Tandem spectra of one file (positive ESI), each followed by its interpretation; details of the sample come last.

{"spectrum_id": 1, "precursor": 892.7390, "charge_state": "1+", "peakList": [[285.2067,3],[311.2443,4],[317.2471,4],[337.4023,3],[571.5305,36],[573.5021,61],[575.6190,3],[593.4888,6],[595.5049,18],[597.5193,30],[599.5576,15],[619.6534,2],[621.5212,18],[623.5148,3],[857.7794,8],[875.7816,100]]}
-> Ion formula probably C57H98NO6+. RT = 26.3 min

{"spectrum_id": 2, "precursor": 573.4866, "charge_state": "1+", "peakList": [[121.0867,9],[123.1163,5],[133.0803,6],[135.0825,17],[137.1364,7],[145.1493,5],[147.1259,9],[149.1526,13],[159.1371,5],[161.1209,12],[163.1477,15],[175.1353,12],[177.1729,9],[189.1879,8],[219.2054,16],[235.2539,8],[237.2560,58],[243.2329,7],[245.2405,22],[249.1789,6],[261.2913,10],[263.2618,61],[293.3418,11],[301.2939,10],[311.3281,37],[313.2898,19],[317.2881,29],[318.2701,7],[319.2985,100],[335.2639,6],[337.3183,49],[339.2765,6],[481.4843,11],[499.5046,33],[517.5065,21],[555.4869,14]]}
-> Assigned ions: 319.2985 C22H39O+, 313.2898 C23H37+, 243.2329 C15H31O2+, 163.1477 C12H19+, 123.1163 C9H15+, 121.0867 C5H13O3+. Ion formula probably C37H65O4+. RT = 26.9 min

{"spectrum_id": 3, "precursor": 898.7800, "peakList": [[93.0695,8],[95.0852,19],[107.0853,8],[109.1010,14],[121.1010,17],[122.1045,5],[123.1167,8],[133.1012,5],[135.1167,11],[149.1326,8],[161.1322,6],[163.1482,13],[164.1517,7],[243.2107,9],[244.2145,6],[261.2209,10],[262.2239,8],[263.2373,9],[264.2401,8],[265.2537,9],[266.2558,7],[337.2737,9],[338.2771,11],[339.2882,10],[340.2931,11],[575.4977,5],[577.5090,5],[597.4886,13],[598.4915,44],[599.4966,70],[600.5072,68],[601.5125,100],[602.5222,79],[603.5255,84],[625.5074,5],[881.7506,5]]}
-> Ion formula C57H104NO6+; adduct and structure open. This scan alone may not settle the call. RT = 27.0 min

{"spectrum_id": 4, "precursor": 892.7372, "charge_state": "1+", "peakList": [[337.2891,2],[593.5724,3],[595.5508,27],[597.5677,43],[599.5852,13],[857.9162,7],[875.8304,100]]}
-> Ion formula probably C57H98NO6+. Much of the strong signal is not assigned to this ion. RT = 26.1 min

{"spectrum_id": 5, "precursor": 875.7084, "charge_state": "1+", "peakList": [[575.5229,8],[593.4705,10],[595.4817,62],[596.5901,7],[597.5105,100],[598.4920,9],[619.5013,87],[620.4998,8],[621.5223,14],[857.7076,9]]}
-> Ion formula C55H96NaO6+; adduct and structure open. This scan alone may not settle the call. RT = 27.0 min

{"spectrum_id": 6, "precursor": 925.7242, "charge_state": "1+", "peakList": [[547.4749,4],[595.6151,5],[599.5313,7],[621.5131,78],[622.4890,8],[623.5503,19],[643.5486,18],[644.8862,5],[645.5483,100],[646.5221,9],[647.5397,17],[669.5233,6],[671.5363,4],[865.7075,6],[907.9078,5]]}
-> Ion formula C59H98NaO6+; adduct and structure open. This scan alone may not settle the call. RT = 26.8 min

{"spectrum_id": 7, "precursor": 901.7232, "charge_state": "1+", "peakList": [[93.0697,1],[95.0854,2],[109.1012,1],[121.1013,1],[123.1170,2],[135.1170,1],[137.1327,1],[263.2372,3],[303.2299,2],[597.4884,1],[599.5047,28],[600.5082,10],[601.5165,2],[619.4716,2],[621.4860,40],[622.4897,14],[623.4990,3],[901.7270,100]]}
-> Ion formula probably C57H98NaO6+. RT = 26.9 min

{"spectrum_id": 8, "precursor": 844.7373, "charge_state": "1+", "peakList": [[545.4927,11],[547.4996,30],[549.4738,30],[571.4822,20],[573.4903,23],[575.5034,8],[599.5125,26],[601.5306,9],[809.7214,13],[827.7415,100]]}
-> Ion formula C53H98NO6+; adduct and structure open. RT = 26.9 min

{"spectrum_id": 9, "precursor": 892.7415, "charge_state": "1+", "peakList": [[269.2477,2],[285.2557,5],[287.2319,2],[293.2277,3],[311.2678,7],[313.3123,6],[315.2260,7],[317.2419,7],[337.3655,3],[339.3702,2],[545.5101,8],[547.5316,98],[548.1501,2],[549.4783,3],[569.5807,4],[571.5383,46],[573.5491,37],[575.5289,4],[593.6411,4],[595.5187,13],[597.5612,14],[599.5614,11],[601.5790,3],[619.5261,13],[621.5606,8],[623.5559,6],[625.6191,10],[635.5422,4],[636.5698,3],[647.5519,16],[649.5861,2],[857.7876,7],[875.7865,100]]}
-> Ion formula C57H98NO6+; adduct and structure open. This scan alone may not settle the call. RT = 26.5 min

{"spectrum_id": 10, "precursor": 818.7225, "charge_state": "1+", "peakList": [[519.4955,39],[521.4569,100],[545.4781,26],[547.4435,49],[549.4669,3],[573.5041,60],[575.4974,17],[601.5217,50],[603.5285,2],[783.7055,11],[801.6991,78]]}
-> Mass differences fit NH3 to 801.6991. Ion formula probably C51H96NO6+. RT = 26.7 min

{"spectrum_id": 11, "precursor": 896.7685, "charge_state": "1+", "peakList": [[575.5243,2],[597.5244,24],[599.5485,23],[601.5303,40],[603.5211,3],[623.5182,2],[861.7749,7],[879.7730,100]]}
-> Ion formula probably C57H102NO6+. RT = 27.0 min

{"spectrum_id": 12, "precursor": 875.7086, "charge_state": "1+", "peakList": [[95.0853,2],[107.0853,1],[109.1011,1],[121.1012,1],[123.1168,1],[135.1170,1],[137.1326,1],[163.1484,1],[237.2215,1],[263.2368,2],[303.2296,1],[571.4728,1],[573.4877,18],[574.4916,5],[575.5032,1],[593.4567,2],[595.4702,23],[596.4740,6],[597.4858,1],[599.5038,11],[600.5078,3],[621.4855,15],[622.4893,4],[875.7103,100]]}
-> Peaks explained: 599.5038 C39H67O4+, 593.4567 C39H61O4+, 571.4728 C37H63O4+, 263.2368 C18H31O+, 237.2215 C16H29O+, 95.0853 C7H11+. Ion formula probably C55H96NaO6+. RT = 26.8 min

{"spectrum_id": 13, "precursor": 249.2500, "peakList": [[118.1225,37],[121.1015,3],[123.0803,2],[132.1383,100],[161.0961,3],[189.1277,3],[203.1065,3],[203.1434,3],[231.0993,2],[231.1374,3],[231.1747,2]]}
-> Unknown. RT = 26.1 min

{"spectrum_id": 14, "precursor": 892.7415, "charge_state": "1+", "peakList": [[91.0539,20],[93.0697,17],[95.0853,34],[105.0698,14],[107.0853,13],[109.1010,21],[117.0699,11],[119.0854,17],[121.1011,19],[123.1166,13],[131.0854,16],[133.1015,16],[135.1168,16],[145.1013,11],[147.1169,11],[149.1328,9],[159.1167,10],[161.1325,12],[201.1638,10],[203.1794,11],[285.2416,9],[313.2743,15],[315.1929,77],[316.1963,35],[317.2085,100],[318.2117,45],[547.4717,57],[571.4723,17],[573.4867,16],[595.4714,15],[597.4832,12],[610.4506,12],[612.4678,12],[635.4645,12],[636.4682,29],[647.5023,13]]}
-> Ion formula C57H98NO6+; adduct and structure open. RT = 26.5 min

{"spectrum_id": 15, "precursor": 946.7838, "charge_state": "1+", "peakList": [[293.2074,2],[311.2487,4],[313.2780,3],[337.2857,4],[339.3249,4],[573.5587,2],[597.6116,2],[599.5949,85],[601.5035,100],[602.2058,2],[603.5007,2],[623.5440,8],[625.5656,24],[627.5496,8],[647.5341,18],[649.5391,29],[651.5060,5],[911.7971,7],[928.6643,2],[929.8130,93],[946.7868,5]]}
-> Fragment formulas: 649.5391 C40H73O6+, 627.5496 C45H71O+, 599.5949 C38H79O4+. Ion formula probably C61H104NO6+. Likely class: Glycerolipids. RT = 26.9 min

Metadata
Source: Homo sapiens
Mass spectrometer: LTQ Velos ETD
Preparation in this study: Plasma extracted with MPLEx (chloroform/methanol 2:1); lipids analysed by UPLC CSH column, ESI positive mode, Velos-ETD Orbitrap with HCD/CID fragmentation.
Material: blood plasma
Method: LC-MS/MS lipidomics, positive mode
Title: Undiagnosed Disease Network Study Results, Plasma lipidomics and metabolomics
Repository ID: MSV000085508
